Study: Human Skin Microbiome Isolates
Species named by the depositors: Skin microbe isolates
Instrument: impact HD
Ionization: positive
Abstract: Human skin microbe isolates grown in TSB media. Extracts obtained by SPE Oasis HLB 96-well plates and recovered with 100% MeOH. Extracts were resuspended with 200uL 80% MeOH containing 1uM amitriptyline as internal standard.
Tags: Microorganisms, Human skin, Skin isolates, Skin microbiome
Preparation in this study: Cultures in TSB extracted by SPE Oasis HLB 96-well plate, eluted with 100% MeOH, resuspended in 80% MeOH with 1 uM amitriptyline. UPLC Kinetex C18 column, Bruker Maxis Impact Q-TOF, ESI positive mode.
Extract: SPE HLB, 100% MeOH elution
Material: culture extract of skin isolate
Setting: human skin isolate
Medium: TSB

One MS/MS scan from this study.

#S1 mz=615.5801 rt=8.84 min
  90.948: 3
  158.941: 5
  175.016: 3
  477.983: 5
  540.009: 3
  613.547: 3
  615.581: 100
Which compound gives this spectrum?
Reads as inorganic or metal-containing ion.
